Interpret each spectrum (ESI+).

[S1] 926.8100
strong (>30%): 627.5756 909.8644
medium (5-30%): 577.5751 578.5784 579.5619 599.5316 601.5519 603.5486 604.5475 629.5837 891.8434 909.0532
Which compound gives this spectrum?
Composition C59H106NO6+; not identified further. What was isolated is the M+2 isotope of that ion. Eluted at 1670 s.

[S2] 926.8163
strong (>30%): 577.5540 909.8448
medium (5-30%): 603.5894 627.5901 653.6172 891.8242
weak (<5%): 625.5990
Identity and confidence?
Ion formula probably C59H108NO6+. Some main peaks are unassigned, so the spectrum may be mixed. Eluted at 1680 s.

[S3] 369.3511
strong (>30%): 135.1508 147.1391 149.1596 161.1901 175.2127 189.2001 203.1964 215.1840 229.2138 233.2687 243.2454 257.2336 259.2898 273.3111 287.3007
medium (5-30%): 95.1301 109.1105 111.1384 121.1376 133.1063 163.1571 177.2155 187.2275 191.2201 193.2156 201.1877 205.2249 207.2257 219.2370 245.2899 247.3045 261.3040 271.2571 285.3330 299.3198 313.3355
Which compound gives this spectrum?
Composition C27H45+; not identified further. This scan alone may not settle the call. Some main peaks are unassigned, so the spectrum may be mixed. Eluted at 1676 s.

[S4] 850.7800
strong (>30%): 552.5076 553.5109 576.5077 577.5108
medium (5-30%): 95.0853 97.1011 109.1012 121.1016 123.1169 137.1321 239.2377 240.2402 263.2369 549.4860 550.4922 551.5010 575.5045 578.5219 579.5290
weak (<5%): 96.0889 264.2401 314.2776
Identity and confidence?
Composition C53H102NO6+; not identified further. What was isolated is the M+2 isotope of that ion. Eluted at 1672 s.

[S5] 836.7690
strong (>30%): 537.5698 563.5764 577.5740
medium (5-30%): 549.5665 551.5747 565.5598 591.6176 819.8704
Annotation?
Ion formula probably C52H102NO6+. This scan alone may not settle the call. Eluted at 1678 s.

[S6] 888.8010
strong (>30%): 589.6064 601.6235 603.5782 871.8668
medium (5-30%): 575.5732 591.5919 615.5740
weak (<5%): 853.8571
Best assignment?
Ion formula probably C56H106NO6+. This scan alone may not settle the call. Some main peaks are unassigned, so the spectrum may be mixed. Eluted at 1678 s.

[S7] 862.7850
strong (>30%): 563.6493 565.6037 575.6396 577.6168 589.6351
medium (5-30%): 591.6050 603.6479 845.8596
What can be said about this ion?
Ion formula probably C54H104NO6+. This scan alone may not settle the call. Eluted at 1674 s.
Annotated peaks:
- 563.6493 C40H83+
- 591.6050 C40H79O2+

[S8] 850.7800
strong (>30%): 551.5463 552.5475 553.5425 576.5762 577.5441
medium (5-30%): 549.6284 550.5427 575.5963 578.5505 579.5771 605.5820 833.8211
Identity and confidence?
Ion formula probably C53H102NO6+. What was isolated is the M+2 isotope of that ion. Eluted at 1672 s.

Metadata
Mass spectrometer: LTQ Velos ETD
Run type: pooled QC
Method: LC-MS/MS lipidomics, positive mode
Title: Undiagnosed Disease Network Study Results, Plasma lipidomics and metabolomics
